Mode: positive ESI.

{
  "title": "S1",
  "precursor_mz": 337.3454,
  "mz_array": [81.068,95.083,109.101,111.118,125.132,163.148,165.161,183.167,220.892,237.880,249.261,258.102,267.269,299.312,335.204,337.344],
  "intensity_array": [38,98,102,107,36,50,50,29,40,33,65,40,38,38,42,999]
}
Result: Ion formula probably C23H45O+. A better scan would help confirm this. tR 11.8 min.

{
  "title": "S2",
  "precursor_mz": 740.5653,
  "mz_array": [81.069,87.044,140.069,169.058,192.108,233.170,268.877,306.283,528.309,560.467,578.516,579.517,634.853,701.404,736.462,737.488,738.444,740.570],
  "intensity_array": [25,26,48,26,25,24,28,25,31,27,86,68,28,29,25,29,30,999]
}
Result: Tentatively the lipid HexCer 34:0;O3 (C40H79NO9, [M+Na]+). tR 11.9 min.

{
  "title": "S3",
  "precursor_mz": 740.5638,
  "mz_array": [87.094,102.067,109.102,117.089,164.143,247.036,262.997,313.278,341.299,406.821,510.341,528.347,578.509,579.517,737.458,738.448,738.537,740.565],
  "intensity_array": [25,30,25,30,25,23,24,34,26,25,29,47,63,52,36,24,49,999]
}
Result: Ion formula probably C40H79NNaO9+. A better scan would help confirm this. tR 11.9 min.

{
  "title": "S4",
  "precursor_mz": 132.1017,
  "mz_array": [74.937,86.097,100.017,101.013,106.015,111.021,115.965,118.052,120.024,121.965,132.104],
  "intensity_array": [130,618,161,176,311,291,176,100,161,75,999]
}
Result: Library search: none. No formula scored well. Losses from the precursor: CH2O2 to 86.097. By mass alone: 86.097 C5H12N+. Commonly read as 86.097 (leucine or isoleucine immonium), though other structures fit. tR 11.9 min.

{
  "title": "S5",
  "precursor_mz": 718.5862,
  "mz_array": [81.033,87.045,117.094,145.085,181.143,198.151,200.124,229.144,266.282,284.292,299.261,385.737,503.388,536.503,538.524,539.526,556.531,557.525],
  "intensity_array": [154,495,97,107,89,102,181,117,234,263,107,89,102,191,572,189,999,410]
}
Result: Tentatively the lipid HexCer 34:0;O3 (C40H79NO9, [M+H]+). A better scan would help confirm this. Confidence 0.52. tR 11.9 min.
Annotated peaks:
m/z 81.033 C5H5O+
m/z 87.045 C4H7O2+
m/z 145.085 C7H13O3+
m/z 229.144 C12H21O4+
m/z 266.282 C18H36N+
m/z 284.292 C18H38NO+
m/z 536.503 C34H66NO3+
m/z 556.531 C34H70NO4+
m/z 557.525 C38H69O2+

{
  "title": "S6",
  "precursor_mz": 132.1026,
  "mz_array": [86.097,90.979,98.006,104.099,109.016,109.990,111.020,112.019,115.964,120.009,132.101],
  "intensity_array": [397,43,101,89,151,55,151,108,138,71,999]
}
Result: Ion C6H14NO2+, likely [M+H]+ of C6H13NO2; structure open. tR 12.0 min.

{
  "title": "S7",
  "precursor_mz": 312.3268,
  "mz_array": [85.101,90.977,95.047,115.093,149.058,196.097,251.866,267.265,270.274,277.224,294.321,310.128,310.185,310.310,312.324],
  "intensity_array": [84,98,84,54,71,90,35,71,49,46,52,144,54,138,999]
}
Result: Ion formula probably C20H42NO+. A better scan would help confirm this. tR 12.1 min.

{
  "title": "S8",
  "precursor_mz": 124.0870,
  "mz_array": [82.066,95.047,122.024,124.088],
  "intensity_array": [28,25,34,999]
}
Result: Ion C6H10N3+, likely [M+H]+ of C6H9N3; structure open. Confidence 0.96. tR 12.1 min.
Annotated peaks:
m/z 82.066 C5H8N+
m/z 124.088 C6H10N3+ precursor
Structure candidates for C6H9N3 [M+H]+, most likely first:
2-amino-4,6-dimethylpyrimidine, Cc1cc(C)nc(N)n1 (0.38)
7-methyl-5H-1,3-diazepin-2-amine, CC1=CCC=NC(N)=N1 (0.12)
3-propyl-1,2,4-triazacyclohexa-3,5,6-triene, CCCC1=NC=C=NN1 (0.05)
not listed (0.45)

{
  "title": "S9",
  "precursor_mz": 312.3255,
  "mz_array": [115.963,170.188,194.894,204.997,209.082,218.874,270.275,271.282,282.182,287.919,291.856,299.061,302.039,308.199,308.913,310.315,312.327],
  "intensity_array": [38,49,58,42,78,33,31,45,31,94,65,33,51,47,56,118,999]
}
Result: Ion formula probably C20H42NO+. A better scan would help confirm this. tR 12.1 min.

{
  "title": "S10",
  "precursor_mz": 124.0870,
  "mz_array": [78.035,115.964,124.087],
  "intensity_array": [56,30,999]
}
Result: Ion formula probably C6H10N3+. A better scan would help confirm this. tR 12.2 min.

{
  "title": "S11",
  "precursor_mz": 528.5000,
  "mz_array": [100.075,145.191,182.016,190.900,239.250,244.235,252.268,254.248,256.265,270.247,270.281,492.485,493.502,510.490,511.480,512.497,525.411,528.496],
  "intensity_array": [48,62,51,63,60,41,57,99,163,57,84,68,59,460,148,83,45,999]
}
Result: Ion formula probably C32H66NO4+. Confidence 0.58. tR 12.2 min.
Annotated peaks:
m/z 100.075 C5H10NO+
m/z 252.268 C17H34N+
m/z 254.248 C16H32NO+
m/z 256.265 C16H34NO+
m/z 270.281 C17H36NO+
m/z 510.490 C32H64NO3+
m/z 528.496 C32H66NO4+ precursor

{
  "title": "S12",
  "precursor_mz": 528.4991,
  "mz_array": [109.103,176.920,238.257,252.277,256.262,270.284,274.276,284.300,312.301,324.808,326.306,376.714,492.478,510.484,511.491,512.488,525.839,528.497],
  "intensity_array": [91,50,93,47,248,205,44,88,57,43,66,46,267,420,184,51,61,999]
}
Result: Ion C32H66NO4+, likely [M+H]+ of C32H65NO4; structure open. Confidence 0.84. tR 12.2 min.
Annotated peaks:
m/z 256.262 C16H34NO+
m/z 326.306 C20H40NO2+
m/z 492.478 C32H62NO2+
m/z 510.484 C32H64NO3+
m/z 528.497 C32H66NO4+ precursor

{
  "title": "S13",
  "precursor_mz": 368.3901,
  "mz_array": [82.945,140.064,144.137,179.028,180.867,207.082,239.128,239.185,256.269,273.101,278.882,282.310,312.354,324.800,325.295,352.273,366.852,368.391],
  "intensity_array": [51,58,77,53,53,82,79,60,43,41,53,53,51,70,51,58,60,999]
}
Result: Ion formula probably C24H50NO+. A better scan would help confirm this. tR 12.2 min.

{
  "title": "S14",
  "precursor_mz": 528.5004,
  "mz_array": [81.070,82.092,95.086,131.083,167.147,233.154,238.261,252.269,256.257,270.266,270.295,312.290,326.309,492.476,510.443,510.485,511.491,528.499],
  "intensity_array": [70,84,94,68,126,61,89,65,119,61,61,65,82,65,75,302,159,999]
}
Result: Ion formula probably C32H66NO4+. tR 12.2 min.

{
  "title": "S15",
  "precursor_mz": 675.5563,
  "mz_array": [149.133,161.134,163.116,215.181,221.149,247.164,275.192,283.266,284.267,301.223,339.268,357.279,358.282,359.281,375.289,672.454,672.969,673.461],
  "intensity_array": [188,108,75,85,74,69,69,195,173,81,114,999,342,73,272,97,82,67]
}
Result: Ion formula probably C42H75O6+. Confidence 0.84. tR 12.3 min.
Annotated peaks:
m/z 149.133 C11H17+
m/z 339.268 C24H35O+
m/z 357.279 C24H37O2+
m/z 375.289 C24H39O3+

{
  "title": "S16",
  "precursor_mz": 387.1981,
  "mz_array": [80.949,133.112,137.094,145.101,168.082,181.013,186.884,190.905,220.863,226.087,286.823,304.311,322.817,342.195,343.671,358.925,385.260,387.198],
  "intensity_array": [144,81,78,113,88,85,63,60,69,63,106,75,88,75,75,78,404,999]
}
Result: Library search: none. No formula scored well. By mass alone: 145.101 C11H13+. tR 12.4 min.

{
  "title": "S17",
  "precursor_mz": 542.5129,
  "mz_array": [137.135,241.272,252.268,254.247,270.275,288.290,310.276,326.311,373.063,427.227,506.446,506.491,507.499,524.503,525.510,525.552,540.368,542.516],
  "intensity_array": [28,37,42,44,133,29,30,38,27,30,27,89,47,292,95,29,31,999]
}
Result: Probably Cer 33:0;O3, C33H67NO4, as [M+H]+. Confidence 0.75. tR 12.5 min.
Annotated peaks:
m/z 252.268 C17H34N+
m/z 254.247 C16H32NO+
m/z 288.290 C17H38NO2+
m/z 506.491 C33H64NO2+
m/z 524.503 C33H66NO3+
m/z 542.516 C33H68NO4+ precursor

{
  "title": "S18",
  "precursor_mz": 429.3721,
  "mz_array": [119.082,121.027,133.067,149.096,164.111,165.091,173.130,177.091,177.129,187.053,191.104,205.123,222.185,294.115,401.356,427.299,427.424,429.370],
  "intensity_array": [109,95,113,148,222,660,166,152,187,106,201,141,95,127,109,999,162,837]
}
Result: Ion formula probably C29H49O2+. tR 12.5 min.

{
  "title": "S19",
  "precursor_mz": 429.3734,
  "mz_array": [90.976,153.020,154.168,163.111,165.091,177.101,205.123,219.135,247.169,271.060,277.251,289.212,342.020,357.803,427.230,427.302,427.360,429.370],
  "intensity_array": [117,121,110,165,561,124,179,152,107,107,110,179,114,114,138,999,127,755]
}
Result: Ion formula probably C29H49O2+. Some main peaks are unassigned, so the spectrum may be mixed. tR 12.6 min.

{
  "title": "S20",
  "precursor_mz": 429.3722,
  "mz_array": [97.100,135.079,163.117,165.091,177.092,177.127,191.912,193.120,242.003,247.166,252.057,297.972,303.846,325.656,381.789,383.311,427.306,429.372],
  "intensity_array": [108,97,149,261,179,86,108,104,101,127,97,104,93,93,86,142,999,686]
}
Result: Ion formula probably C29H49O2+. tR 12.6 min.

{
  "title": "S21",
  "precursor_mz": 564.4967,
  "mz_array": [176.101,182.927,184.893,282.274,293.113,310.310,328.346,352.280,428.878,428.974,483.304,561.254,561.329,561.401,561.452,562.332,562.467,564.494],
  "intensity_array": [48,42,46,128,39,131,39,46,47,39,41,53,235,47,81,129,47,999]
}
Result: Ion formula probably C33H67NNaO4+. This ion alone may not settle the call. tR 12.6 min.

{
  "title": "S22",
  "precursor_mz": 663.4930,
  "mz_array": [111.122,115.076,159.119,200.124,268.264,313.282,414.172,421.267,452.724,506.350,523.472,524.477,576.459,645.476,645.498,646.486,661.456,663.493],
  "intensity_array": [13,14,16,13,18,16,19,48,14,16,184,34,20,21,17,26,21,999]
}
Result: Tentatively CCCCCCCCCCCCCCCCCC(=O)OC(CCCCCC)CCCCCC(=O)NCC(=O)NC(CO)C(=O)O or a related isomer (C36H68N2O7, [M+Na]+). This ion alone may not settle the call. Confidence 0.52. tR 12.7 min.
Annotated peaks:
m/z 115.076 C6H11O2+
m/z 200.124 C8H19NNaO3+
m/z 268.264 C17H34NO+
m/z 313.282 C18H37N2O2+
m/z 421.267 C21H38N2NaO5+
m/z 645.476 C36H66N2NaO6+
m/z 663.493 C36H68N2NaO7+ precursor

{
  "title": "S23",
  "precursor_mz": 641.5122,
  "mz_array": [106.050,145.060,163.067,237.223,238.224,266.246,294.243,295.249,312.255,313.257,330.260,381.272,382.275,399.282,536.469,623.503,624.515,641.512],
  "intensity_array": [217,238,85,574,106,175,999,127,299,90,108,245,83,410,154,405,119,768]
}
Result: Ion C36H69N2O7+, likely [M+H]+ of C36H68N2O7; structure open. Confidence 0.98. tR 12.7 min.
Annotated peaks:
m/z 106.050 C3H8NO3+
m/z 145.060 C5H9N2O3+
m/z 266.246 C17H32NO+
m/z 294.243 C18H32NO2+
m/z 381.272 C21H37N2O4+
m/z 399.282 C21H39N2O5+
m/z 536.469 C33H62NO4+
m/z 623.503 C36H67N2O6+
m/z 641.512 C36H69N2O7+ precursor
Structure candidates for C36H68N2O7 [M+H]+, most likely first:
Topostin D (D640), CCCCCCCCCCCCCC(CC(=O)NCC(=O)NC(CO)C(=O)O)OC(=O)CCCCCCCCCCCC(C)C (0.14)
CC(C)CCCCCCCCCCCC(=O)OC(CCCCCCCCCCC(C)C)CC(=O)NCC(=O)NC(CO)C(=O)O (0.14)
NAGlySer 15:0/16:0, CCCCCCCCCCCCCCC(=O)OC(CCCCCCCC)CCCCCCC(=O)NCC(=O)NC(CO)C(=O)O (0.04)
not listed (0.68)

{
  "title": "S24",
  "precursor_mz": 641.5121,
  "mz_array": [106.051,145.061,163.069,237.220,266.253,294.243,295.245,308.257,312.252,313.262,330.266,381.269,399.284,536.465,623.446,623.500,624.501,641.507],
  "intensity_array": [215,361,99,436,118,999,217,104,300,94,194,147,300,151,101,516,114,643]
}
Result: Ion C36H69N2O7+, likely [M+H]+ of C36H68N2O7; structure open. Likely class: Carboxylic acids and derivatives. Confidence 0.98. tR 12.7 min.
Annotated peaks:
m/z 106.051 C3H8NO3+
m/z 145.061 C5H9N2O3+
m/z 237.220 C16H29O+
m/z 294.243 C18H32NO2+
m/z 308.257 C19H34NO2+
m/z 312.252 C18H34NO3+
m/z 313.262 C21H33N2+
m/z 399.284 C21H39N2O5+
m/z 536.465 C33H62NO4+
m/z 623.500 C36H67N2O6+
m/z 641.507 C36H69N2O7+ precursor
Structure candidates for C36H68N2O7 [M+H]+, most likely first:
Topostin D (D640), CCCCCCCCCCCCCC(CC(=O)NCC(=O)NC(CO)C(=O)O)OC(=O)CCCCCCCCCCCC(C)C (0.14)
CC(C)CCCCCCCCCCCC(=O)OC(CCCCCCCCCCC(C)C)CC(=O)NCC(=O)NC(CO)C(=O)O (0.14)
NAGlySer 15:0/16:0, CCCCCCCCCCCCCCC(=O)OC(CCCCCCCC)CCCCCCC(=O)NCC(=O)NC(CO)C(=O)O (0.04)
not listed (0.68)

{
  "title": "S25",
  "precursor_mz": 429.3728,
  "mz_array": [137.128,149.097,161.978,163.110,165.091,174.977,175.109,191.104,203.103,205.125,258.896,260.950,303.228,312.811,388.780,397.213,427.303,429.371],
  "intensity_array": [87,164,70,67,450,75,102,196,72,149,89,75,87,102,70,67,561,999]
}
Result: Ion formula probably C29H49O2+. tR 12.7 min.

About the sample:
Source: Mus musculus
Instrument: maXis
Material: cecum
Data set: CalTech murine model autism study
